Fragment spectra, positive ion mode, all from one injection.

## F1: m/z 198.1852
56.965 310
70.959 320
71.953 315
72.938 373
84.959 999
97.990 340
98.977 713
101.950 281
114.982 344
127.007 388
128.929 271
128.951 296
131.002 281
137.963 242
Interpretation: Tentative composition C12H24NO+. Some main peaks are unassigned, so the spectrum may be mixed. It comes off at 7.8 min.

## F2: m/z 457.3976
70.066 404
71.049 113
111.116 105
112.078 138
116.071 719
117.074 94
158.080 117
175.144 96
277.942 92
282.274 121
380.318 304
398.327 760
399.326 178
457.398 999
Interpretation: Precursor loses C3H9N to 398.327. Low-mass fragments fit 116.071 C5H10NO2+, 70.066 C4H8N+. Often a marker: 70.066 (proline immonium); isomers are possible. No confident formula. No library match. It comes off at 7.8 min.

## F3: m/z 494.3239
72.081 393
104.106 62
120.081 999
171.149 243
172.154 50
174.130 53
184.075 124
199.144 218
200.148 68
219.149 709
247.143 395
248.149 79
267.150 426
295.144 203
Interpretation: Low-mass fragments fit 120.081 C8H10N+, 72.081 C4H10N+. Often a marker: 120.081 (phenylalanine immonium); isomers are possible. No confident formula. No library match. It comes off at 7.8 min.

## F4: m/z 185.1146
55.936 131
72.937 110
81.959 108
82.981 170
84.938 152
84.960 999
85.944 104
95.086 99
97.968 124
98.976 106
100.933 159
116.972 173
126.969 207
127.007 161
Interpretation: No confident formula. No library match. It comes off at 7.8 min.

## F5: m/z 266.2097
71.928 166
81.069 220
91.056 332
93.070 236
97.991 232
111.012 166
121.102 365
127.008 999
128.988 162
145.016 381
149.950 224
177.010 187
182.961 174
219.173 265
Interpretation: Composition C14H29NNaO2+; not identified further. Another ion of the same compound would help confirm this. Some main peaks are unassigned, so the spectrum may be mixed. It comes off at 7.9 min.

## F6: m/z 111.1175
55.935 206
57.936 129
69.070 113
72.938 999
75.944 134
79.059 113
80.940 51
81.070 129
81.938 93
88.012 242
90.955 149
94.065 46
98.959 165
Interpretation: Precursor loses C3H6 to 69.070. Low-mass fragments fit 81.070 C6H9+, 69.070 C5H9+. No confident formula. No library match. It comes off at 7.9 min.

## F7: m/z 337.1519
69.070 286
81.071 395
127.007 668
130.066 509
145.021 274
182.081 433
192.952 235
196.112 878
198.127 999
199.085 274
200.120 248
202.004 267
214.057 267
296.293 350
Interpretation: Low-mass fragments fit 130.066 C9H8N+, 81.071 C6H9+, 69.070 C5H9+. Often a marker: 130.066 (indole methylene); isomers are possible. No confident formula. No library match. It comes off at 7.9 min.

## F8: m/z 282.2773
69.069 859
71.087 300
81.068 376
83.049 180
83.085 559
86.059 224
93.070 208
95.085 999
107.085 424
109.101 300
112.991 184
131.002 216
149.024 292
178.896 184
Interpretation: Low-mass fragments fit 109.101 C8H13+, 95.085 C7H11+, 83.085 C6H11+, 69.069 C5H9+. Candidate ion formulas, none certain: C18H36NO+ (score 0.25, explains 38%). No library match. It comes off at 7.9 min.

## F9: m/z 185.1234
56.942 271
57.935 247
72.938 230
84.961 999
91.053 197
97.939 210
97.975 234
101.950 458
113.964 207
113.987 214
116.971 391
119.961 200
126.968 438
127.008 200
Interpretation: No confident formula. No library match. It comes off at 7.9 min.

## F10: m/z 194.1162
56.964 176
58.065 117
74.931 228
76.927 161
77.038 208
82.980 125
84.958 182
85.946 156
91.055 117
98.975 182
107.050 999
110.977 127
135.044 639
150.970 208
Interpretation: Precursor loses C3H9N to 135.044. Low-mass fragments fit 77.038 C6H5+, 58.065 C3H8N+. No confident formula. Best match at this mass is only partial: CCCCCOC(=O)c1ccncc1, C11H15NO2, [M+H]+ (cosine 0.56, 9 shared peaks). It comes off at 8.0 min.

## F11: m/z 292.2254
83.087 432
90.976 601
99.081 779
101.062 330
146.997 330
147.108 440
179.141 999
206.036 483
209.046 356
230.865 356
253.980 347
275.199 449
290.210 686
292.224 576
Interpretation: Precursor loses NH3 to 275.199. Low-mass fragments fit 83.087 C6H11+. No confident formula. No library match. It comes off at 8.0 min.

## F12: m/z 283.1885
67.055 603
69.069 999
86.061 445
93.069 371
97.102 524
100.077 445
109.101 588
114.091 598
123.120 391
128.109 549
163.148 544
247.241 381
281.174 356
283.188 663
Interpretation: Tentative composition C16H27O4+. The call may need more than this one scan. It comes off at 8.1 min.

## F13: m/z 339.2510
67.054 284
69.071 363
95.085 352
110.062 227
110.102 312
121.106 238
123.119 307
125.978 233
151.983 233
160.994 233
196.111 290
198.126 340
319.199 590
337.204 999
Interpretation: Low-mass fragments fit 69.071 C5H9+, 67.054 C5H7+. No confident formula. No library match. It comes off at 8.1 min.

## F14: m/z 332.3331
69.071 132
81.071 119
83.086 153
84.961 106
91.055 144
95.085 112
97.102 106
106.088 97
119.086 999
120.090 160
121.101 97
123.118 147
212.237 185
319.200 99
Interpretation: Low-mass fragments fit 123.118 C9H15+, 119.086 C9H11+, 106.088 C4H12NO2+, 97.102 C7H13+, 91.055 C7H7+, 83.086 C6H11+, 69.071 C5H9+. Candidate ion formulas, none certain: C23H42N+ (score 0.47, explains 57%). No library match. It comes off at 8.1 min.

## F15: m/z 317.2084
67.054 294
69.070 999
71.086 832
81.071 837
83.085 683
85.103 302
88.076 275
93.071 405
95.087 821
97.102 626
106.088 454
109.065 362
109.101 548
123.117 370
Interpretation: Low-mass fragments fit 123.117 C9H15+, 109.101 C8H13+, 106.088 C4H12NO2+, 97.102 C7H13+, 95.087 C7H11+, 88.076 C4H10NO+, 83.085 C6H11+, 81.071 C6H9+, 71.086 C5H11+, 69.070 C5H9+, 67.054 C5H7+. Candidate ion formulas, none certain: C15H29N2O5+ (score 0.15, explains 84%). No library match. It comes off at 8.1 min.

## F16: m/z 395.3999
80.949 62
81.069 80
84.081 999 C5H10N+
123.117 594 C9H15+
124.120 40
256.263 124 C16H34NO+
322.312 59 C21H40NO+ (C4H11N lost)
395.403 52 precursor
Interpretation: Tentatively N-(2,2,6,6-tetramethylpiperidin-4-yl)hexadecanamide, CCCCCCCCCCCCCCCC(=O)NC1CC(C)(C)NC(C)(C)C1 or a related isomer (C25H50N2O, [M+H]+). (p = 0.67). It comes off at 8.1 min.
Ranked candidates for C25H50N2O [M+H]+: N-(2,2,6,6-tetramethylpiperidin-4-yl)hexadecanamide, CCCCCCCCCCCCCCCC(=O)NC1CC(C)(C)NC(C)(C)C1: 67%; not listed: 33%

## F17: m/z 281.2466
67.055 473 C5H7+
69.070 584 C5H9+
79.054 223 C6H7+
80.948 173
81.070 999 C6H9+
83.086 566 C6H11+
91.054 205 C7H7+
93.071 169 C7H9+
95.085 433 C7H11+
97.102 349 C7H13+
107.086 357 C8H11+
109.102 265 C8H13+
135.118 156 C10H15+
149.023 752
Interpretation: Tentative composition C18H33O2+. (p = 0.86). It comes off at 8.1 min.

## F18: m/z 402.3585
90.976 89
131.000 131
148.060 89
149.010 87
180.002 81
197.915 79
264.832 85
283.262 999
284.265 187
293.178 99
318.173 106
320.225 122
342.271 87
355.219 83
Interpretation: Tentative composition C23H48NO4+. It comes off at 8.2 min.

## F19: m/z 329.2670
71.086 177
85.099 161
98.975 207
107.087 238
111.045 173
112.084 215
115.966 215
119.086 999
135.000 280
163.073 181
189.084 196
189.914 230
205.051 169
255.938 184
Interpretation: Low-mass fragments fit 119.086 C9H11+, 111.045 C6H7O2+, 107.087 C8H11+, 71.086 C5H11+. Candidate ion formulas, none certain: C19H37O4+ (score 0.10, explains 30%). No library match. It comes off at 8.2 min.

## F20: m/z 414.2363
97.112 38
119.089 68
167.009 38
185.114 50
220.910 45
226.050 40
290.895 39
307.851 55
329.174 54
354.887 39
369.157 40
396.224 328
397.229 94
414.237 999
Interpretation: Candidate ion formulas, none certain: C17H36NO10+ (score 0.11, explains 30%). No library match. It comes off at 8.2 min.

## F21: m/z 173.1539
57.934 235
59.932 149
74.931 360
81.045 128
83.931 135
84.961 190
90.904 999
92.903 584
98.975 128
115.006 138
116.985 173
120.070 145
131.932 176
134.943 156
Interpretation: Tentative composition C10H21O2+. Some main peaks are unassigned, so the spectrum may be mixed. It comes off at 8.2 min.

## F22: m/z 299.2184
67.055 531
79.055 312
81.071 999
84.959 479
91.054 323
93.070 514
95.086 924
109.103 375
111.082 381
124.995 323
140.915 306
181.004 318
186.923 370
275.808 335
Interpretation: Low-mass fragments fit 111.082 C7H11O+, 95.086 C7H11+, 93.070 C7H9+, 81.071 C6H9+, 79.055 C6H7+, 67.055 C5H7+. No confident formula. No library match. It comes off at 8.3 min.

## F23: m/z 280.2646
67.055 273 C5H7+
69.070 329 C5H9+
79.054 88 C6H7+
81.070 603 C6H9+
83.085 475 C6H11+
86.061 101 C4H8NO+
91.054 224 C7H7+
93.071 244 C7H9+
95.086 999 C7H11+
97.101 111 C7H13+
109.103 262 C8H13+
121.101 110 C9H13+
149.023 477
200.857 90
Interpretation: Tentative composition C18H34NO+. This scan alone may not settle the call. (p = 0.58). It comes off at 8.3 min.

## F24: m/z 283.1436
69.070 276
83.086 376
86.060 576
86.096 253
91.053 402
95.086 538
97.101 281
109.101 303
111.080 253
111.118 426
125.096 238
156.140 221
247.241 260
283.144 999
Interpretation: Low-mass fragments fit 156.140 C9H18NO+, 111.118 C8H15+, 97.101 C7H13+, 95.086 C7H11+, 86.096 C5H12N+, 86.060 C4H8NO+, 83.086 C6H11+, 69.070 C5H9+. Often a marker: 86.096 (leucine or isoleucine immonium); isomers are possible. Candidate ion formulas, none certain: C17H19N2O2+ (score 0.48, explains 67%). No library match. It comes off at 8.3 min.

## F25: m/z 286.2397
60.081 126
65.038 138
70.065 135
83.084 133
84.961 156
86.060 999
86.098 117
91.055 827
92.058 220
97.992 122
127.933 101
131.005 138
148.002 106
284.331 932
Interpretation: Low-mass fragments fit 86.098 C5H12N+, 86.060 C4H8NO+, 70.065 C4H8N+, 60.081 C3H10N+. No confident formula. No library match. It comes off at 8.3 min.

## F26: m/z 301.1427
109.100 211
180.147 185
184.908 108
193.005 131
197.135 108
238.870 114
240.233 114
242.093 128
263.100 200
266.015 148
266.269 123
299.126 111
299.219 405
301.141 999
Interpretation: No confident formula. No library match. It comes off at 8.4 min.

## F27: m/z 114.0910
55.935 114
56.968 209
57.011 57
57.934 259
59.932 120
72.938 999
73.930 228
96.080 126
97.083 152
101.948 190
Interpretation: C6H12NO+; most likely C6H11NO as [M+H]+. No structure assigned. Some main peaks are unassigned, so the spectrum may be mixed. It comes off at 8.4 min.

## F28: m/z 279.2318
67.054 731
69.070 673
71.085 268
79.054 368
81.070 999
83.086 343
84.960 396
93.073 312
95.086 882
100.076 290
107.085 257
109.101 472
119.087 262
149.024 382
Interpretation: Low-mass fragments fit 119.087 C9H11+, 109.101 C8H13+, 95.086 C7H11+, 83.086 C6H11+, 81.070 C6H9+, 79.054 C6H7+, 71.085 C5H11+, 69.070 C5H9+, 67.054 C5H7+. No confident formula. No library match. It comes off at 8.4 min.

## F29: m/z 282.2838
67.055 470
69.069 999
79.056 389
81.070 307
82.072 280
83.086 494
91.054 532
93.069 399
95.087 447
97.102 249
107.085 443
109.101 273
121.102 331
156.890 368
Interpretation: Low-mass fragments fit 81.070 C6H9+, 79.056 C6H7+, 69.069 C5H9+, 67.055 C5H7+. No confident formula. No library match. It comes off at 8.5 min.

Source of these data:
Organism or sample type: Penicillium camemberti
Instrument: impact
Strain: SAM3
Treatment: monoculture (no partner)
Medium: cheese curd agar
Study: Fungi IKproject pooledbiologicalreplicates MS2
MassIVE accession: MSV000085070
